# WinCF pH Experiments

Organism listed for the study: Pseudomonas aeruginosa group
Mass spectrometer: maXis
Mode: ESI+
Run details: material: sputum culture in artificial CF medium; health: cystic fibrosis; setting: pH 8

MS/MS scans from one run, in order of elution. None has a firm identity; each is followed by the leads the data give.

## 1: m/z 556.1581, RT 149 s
112.0528 ... 10
117.0715 ... 16
126.0624 ... 10
127.0486 ... 10
127.0866 ... 15 C6H11N2O+
136.0624 ... 100
137.0633 ... 16
138.0588 ... 11
145.0587 ... 13
145.0946 ... 12
154.9267 ... 11
155.8186 ... 14
171.0828 ... 12
171.1088 ... 11
185.0887 ... 11
189.0786 ... 11
189.0977 ... 15 C6H13N4O3+
213.1167 ... 13
223.0675 ... 13
246.0639 ... 10
250.0367 ... 10
261.0399 ... 12
267.0184 ... 15
273.1171 ... 11
295.1399 ... 11
299.2279 ... 10
322.9413 ... 10
369.2050 ... 12 C19H25N6O2+ (CH2NO8P lost)
390.1926 ... 12
403.6888 ... 11
407.1709 ... 10
411.0508 ... 11
425.0639 ... 12
460.1558 ... 10
484.2215 ... 10
523.7513 ... 13
Which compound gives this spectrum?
Tentative composition C20H27N7O10P+. This scan alone may not settle the call. Confidence 0.70.
Chance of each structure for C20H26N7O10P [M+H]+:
- Cc1cn(C2CC(OP(=O)(O)OCC3OC(n4cnc5c(N)ncnc54)CC3O)C(CO)O2)c(=O)[nH]c1=O: 24%
- Cc1cn(C2CC(O)C(COP(=O)(O)OCC3OC(n4cnc5c(N)ncnc54)CC3O)O2)c(=O)[nH]c1=O: 4%
- Cc1cn(C2CC(O)C(COP(=O)(O)OC3CC(n4cnc5c(N)ncnc54)OC3CO)O2)c(=O)[nH]c1=O: 3%
- something else: 69%

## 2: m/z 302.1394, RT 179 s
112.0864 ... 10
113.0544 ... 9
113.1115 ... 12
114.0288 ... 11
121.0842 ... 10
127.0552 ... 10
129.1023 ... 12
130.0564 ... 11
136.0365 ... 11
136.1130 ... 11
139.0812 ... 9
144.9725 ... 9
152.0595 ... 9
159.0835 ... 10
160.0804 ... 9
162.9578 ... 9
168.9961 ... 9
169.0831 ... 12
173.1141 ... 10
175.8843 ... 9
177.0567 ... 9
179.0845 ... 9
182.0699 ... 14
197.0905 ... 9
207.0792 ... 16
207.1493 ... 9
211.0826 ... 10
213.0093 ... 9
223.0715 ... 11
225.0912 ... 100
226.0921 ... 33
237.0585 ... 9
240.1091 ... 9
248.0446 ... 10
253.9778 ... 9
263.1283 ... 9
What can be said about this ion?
Ion formula C17H20NO4+; adduct and structure open. Much of the strong signal is not assigned to this ion.

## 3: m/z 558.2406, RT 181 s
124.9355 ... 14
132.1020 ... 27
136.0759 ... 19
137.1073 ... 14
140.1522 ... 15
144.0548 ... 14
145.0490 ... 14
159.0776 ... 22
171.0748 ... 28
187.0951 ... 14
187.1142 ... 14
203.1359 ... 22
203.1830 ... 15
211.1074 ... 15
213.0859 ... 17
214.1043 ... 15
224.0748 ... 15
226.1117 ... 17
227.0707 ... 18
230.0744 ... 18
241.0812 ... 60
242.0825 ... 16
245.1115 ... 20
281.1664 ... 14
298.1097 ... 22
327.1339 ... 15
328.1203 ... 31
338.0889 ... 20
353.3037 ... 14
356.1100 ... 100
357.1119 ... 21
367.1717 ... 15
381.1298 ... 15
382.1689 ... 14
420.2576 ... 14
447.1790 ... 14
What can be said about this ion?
Low-mass fragments fit 144.0548 C8H6N3+, 137.1073 C8H13N2+, 136.0759 C8H10NO+. Often a marker: 136.0759 (tyrosine immonium); isomers are possible.

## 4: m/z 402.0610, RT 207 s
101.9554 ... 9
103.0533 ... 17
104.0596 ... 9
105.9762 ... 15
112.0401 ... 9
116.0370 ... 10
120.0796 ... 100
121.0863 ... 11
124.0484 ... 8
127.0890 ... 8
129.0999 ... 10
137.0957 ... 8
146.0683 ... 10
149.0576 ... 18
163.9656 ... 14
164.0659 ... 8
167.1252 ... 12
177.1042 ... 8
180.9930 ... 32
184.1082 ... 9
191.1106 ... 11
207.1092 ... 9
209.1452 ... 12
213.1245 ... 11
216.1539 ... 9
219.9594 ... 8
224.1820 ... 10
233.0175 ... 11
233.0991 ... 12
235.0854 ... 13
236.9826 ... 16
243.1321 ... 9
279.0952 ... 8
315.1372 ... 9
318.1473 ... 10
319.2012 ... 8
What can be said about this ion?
Low-mass fragments fit 121.0863 C5H13O3+, 112.0401 C5H6NO2+.

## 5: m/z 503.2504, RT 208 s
120.0779 ... 15
129.1031 ... 33 C6H13N2O+
136.0750 ... 28 C8H10NO+
139.1117 ... 18 C9H15O+
153.0937 ... 17
159.0885 ... 16
171.0852 ... 18
187.0707 ... 15 C7H11N2O4+
187.1033 ... 16
195.0770 ... 23 C9H11N2O3+
229.1562 ... 100 C14H19N3+•
230.1589 ... 15
243.1326 ... 16 C11H19N2O4+
243.1755 ... 17 C17H23O+
247.1438 ... 18 C14H19N2O2+
258.1190 ... 18 C11H18N2O5+•
261.0879 ... 15 C13H13N2O4+
261.1714 ... 19 C14H21N4O+
269.0945 ... 16
274.1428 ... 23 C16H20NO3+
286.1628 ... 16
327.1390 ... 18 C23H19O2+ (C2H16N4O5 lost)
330.0526 ... 22
332.6541 ... 19
369.0062 ... 18
376.2004 ... 17 C23H26N3O2+ (C2H9NO5 lost)
395.2344 ... 17 C24H31N2O3+ (CH4N2O4 lost)
401.6981 ... 16
402.6667 ... 19
419.8585 ... 16
421.1139 ... 17
440.1869 ... 16
471.2094 ... 16
481.1161 ... 19
490.1969 ... 19
501.2640 ... 25
Annotation?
Tentative composition C25H35N4O7+. This scan alone may not settle the call. Confidence 0.78.

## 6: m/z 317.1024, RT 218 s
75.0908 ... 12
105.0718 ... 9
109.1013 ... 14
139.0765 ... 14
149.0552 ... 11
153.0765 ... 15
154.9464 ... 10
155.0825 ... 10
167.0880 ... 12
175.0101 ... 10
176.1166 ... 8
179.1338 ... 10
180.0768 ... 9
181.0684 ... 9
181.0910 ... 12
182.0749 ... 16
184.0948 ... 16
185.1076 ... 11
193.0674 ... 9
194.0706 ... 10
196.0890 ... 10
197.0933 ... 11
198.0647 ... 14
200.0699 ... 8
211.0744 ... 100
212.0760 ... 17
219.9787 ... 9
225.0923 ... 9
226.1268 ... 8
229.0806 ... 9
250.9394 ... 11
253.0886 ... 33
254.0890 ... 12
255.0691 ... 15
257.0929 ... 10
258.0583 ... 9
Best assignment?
Low-mass fragments fit 109.1013 C8H13+, 75.0908 C3H11N2+.

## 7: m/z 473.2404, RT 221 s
101.0702 ... 6 C4H9N2O+
112.0864 ... 6 C5H10N3+
120.0812 ... 9 C8H10N+
121.0842 ... 6
129.0572 ... 7
129.1046 ... 6
130.0867 ... 6 C6H12NO2+
130.1044 ... 7
132.0782 ... 6
136.8678 ... 6
143.1264 ... 8
150.0640 ... 6
157.0991 ... 11
159.0838 ... 6
163.0847 ... 7
167.1279 ... 6 C8H15N4+
169.1353 ... 15
178.9423 ... 7
185.1623 ... 6
186.0985 ... 6
197.1314 ... 6 C15H17+
211.1422 ... 7
214.0870 ... 7 C13H12NO2+
215.1383 ... 100 C10H19N2O3+
216.1410 ... 10
229.1633 ... 8
231.1130 ... 12 C13H15N2O2+
232.1209 ... 8
233.1329 ... 10 C18H17+
300.1603 ... 7 C18H22NO3+ (C6H11N3O3 lost)
318.7079 ... 8
350.2059 ... 6 C18H28N3O4+ (C6H5NO2 lost)
353.0536 ... 7
372.1057 ... 6
381.2254 ... 8
426.1299 ... 6
Identity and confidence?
C24H33N4O6+; most likely C24H32N4O6 as [M+H]+. No structure assigned. This scan alone may not settle the call. Confidence 0.86.
Chance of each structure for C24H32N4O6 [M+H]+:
- CC(C)C(NC(=O)C1CCCN1C(=O)C(Cc1ccccc1)NC(=O)C1CCC(=O)N1)C(=O)O (in silico): 14%
- something else: 86%

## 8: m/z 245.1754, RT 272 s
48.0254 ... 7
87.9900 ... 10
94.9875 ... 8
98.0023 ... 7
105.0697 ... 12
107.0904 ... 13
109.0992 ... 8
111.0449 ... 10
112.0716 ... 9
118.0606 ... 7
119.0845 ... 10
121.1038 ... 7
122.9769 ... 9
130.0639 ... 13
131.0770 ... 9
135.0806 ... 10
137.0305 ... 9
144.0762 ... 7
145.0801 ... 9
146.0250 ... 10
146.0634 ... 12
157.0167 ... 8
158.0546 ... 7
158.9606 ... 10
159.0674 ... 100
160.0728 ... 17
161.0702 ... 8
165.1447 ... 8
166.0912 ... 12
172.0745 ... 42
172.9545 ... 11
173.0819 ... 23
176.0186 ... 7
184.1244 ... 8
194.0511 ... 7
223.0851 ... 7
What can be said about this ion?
Ranked ion formulas (unconfirmed): C14H21N4+ (41% of fragment height).

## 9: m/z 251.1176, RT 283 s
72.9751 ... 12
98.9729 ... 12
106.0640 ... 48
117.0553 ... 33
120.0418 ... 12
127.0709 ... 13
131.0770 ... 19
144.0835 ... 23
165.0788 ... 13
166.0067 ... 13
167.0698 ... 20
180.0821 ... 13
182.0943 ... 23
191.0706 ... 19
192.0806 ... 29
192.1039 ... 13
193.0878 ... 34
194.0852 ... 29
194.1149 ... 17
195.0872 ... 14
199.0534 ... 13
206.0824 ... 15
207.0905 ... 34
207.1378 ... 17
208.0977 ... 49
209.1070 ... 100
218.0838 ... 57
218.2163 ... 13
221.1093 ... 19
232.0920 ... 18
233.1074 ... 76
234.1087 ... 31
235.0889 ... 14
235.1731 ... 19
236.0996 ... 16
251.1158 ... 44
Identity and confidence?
C16H15N2O+; most likely C16H14N2O as [M+H]+. No structure assigned.

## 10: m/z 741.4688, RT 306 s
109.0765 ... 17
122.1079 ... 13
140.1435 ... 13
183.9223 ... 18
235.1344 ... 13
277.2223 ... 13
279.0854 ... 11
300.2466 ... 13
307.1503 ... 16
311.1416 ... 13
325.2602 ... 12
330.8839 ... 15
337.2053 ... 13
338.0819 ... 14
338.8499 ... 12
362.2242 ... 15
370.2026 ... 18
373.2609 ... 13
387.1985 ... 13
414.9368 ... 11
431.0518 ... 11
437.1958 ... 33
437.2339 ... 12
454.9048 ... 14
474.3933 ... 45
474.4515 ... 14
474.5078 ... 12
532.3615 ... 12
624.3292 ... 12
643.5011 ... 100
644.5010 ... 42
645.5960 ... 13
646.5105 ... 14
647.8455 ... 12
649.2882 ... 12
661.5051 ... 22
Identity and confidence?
Low-mass fragments fit 140.1435 C9H18N+, 109.0765 C6H9N2+.

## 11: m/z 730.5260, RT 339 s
107.0863 ... 6 C8H11+
117.0928 ... 8
119.0822 ... 12
123.0386 ... 8
129.1022 ... 7
175.1204 ... 6
184.0729 ... 19 C9H12O4+•
185.0803 ... 8 C9H13O4+
280.8577 ... 6
281.1609 ... 7 C12H25O7+
287.0779 ... 8
299.2411 ... 8
303.1532 ... 7
313.3082 ... 7 C20H41O2+
316.3228 ... 100 C19H42NO2+
317.2825 ... 8 C22H37O+
317.3259 ... 13
318.2931 ... 7
318.3290 ... 13
361.2159 ... 7 C25H29O2+
415.2104 ... 10 C24H31O6+
428.8254 ... 9
437.1913 ... 15
445.0669 ... 8
451.2484 ... 7
454.1413 ... 7
454.2006 ... 8
455.7651 ... 7
463.1917 ... 9
487.1163 ... 8
514.7954 ... 7
541.8781 ... 7
548.0451 ... 8
643.9949 ... 8
666.4788 ... 7
668.4735 ... 7
Which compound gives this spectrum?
Tentative composition C43H72NO8+. Confidence 0.69.

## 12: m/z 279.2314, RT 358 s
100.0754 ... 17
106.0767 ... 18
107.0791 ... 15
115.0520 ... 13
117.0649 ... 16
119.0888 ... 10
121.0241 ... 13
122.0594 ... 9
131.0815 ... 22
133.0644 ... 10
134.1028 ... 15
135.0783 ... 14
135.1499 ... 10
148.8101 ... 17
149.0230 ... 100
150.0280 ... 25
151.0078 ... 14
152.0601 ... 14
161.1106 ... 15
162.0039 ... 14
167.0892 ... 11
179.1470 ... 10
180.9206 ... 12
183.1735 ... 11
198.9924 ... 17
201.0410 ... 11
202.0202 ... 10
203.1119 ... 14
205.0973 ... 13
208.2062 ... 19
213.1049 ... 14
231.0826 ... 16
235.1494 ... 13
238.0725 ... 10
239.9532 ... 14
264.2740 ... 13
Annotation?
Tentative composition C18H31O2+. Much of the strong signal is not assigned to this ion.

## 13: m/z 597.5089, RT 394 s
95.0805 ... 6
99.9283 ... 7
120.0887 ... 7
125.1266 ... 6
133.0850 ... 7
134.1120 ... 8
139.1116 ... 7 C9H15O+
155.0076 ... 30
159.0776 ... 11
165.1166 ... 7
167.1406 ... 8
193.2130 ... 8
201.1283 ... 6 C14H17O+
221.1801 ... 7
232.1050 ... 8
242.2831 ... 7
256.3018 ... 6
261.0365 ... 6
263.3280 ... 6
267.2711 ... 10
267.2943 ... 6
281.2449 ... 6
285.2791 ... 6 C18H37O2+
295.1799 ... 6
301.1398 ... 25
302.1608 ... 6
314.3497 ... 7
320.3919 ... 6
321.2409 ... 12 C20H33O3+
335.0673 ... 11
339.7465 ... 6
341.3040 ... 100 C21H41O3+
341.3665 ... 6
366.1440 ... 7
577.1542 ... 6
595.3802 ... 8
What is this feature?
Tentative composition C36H69O6+. Confidence 0.84.

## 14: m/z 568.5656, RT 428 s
100.8843 ... 2
113.1389 ... 2
133.0838 ... 19
141.1470 ... 2
169.0632 ... 2
171.0695 ... 2
173.1296 ... 2
175.1047 ... 2
177.1132 ... 5
178.1108 ... 2
216.0048 ... 2
257.2127 ... 2
267.1642 ... 2
268.8792 ... 2
270.3149 ... 100 C18H40N+
271.3190 ... 27
272.2863 ... 2
272.3253 ... 4
272.8672 ... 2
273.1714 ... 3
298.3136 ... 3
299.2547 ... 3
300.3013 ... 2
301.1424 ... 4
327.2668 ... 2
352.3216 ... 2
371.2223 ... 2
371.2661 ... 2
372.1782 ... 3
429.3279 ... 2
439.3196 ... 2
443.2782 ... 2
462.2982 ... 2
552.4937 ... 2
565.4564 ... 2
What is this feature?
Tentative composition C36H74NO3+. This scan alone may not settle the call. Confidence 0.75.

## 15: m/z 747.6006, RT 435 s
98.1047 ... 7
111.1079 ... 6
125.0022 ... 6
127.1471 ... 8 C9H19+
138.0517 ... 6
172.0330 ... 6
184.0728 ... 100 C5H15NO4P+
184.9913 ... 7
185.0774 ... 12
186.0771 ... 6
254.8116 ... 7
259.1292 ... 8
264.2645 ... 6
270.3058 ... 6
277.2090 ... 6
325.2755 ... 8
330.2694 ... 7
358.1628 ... 7
361.2693 ... 7
378.2699 ... 6
389.2625 ... 6
390.2813 ... 6 C27H36NO+
391.2298 ... 9
404.0482 ... 5
482.3248 ... 7 C23H49NO7P+
487.3056 ... 7
503.0654 ... 6
521.2385 ... 6
530.8809 ... 6
564.5955 ... 6
575.5492 ... 7
603.5342 ... 9
604.5458 ... 12
689.3494 ... 6
705.3802 ... 6
744.5881 ... 9
What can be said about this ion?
Tentative composition C41H84N2O7P+.

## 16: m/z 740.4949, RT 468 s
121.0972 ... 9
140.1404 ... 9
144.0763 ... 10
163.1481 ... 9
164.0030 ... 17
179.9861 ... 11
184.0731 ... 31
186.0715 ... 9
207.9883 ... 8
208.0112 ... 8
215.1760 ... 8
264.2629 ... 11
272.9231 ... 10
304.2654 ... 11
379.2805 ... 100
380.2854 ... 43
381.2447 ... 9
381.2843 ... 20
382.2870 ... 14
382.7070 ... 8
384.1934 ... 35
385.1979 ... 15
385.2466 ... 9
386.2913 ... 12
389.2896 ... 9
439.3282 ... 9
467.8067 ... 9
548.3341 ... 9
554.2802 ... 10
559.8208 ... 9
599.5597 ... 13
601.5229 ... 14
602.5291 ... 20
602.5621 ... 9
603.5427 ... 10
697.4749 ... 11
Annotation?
Low-mass fragments fit 163.1481 C12H19+, 144.0763 C5H10N3O2+.
